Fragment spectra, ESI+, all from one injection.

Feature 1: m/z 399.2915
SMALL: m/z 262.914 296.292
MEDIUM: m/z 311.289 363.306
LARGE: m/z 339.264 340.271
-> Best ion formula, uncertain: C24H40NaO3+. This ion alone may not settle the call. It comes off at 6.8 min.
Peak assignments: 339.264 C22H36NaO+

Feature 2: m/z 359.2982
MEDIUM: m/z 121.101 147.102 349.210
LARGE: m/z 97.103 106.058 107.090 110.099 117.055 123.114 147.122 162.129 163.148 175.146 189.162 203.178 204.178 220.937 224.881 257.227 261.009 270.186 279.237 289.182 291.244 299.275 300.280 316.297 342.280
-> Losses from the precursor: C2H4O2 to 299.275. Fragments with one fitting formula: 97.103 C7H13+. No formula scored well. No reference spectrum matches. It comes off at 6.8 min.

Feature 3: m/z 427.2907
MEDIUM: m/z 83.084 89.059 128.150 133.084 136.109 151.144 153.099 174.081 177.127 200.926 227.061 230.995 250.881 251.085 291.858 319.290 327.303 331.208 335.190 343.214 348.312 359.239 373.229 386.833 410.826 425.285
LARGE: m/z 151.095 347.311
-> Fragments with one fitting formula: 89.059 C4H9O2+, 83.084 C6H11+. No formula scored well. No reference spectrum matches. It comes off at 7.0 min.

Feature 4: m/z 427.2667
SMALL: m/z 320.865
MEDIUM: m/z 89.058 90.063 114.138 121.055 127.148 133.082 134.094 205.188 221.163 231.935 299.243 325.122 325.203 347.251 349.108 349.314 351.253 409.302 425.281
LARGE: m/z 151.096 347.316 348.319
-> Fragments with one fitting formula: 127.148 C9H19+, 89.058 C4H9O2+. No formula scored well. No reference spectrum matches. It comes off at 7.0 min.

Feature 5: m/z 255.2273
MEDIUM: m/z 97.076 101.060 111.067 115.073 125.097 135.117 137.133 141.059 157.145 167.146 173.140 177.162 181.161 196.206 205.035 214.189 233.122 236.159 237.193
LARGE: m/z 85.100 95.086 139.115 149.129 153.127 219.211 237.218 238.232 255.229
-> Losses from the precursor: H2O to 237.218. No formula scored well. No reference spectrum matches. It comes off at 7.1 min.

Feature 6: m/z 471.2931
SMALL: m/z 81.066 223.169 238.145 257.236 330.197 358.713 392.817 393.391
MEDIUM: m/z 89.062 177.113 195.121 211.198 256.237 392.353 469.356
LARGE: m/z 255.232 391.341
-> Best ion formula, uncertain: C22H47O8S+. A better scan would help confirm this. It comes off at 7.2 min.
Peak assignments: 89.062 C4H9O2+; 177.113 C8H17O4+; 223.169 C14H23O2+; 255.232 C16H31O2+; 391.341 C22H47O5+
Candidates for C22H46O8S [M+H]+, with the chance of each: CCCCCCCCCCCCCCOCCOCCOCCOCCOS(=O)(=O)O 0.30; something else 0.70

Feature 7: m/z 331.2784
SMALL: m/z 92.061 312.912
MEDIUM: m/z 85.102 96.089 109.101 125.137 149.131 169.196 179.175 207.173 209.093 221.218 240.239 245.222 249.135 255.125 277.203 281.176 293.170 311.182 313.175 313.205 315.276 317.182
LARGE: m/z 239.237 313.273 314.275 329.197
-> Fragments with one fitting formula: 169.196 C12H25+, 85.102 C6H13+. No formula scored well. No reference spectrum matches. It comes off at 7.2 min.

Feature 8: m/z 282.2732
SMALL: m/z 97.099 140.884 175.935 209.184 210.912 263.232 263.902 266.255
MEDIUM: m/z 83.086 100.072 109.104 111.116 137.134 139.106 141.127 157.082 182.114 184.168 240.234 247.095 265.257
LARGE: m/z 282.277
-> No formula scored well. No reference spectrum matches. It comes off at 7.3 min.

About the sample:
Sample origin: Homo sapiens
MS platform: maXis
Material: facial skin swab
Clinical group: healthy
Extract: ethanol-water 1:1
Method: C18 reverse phase, ESI positive, maXis
Data set: Shiseido skin samples
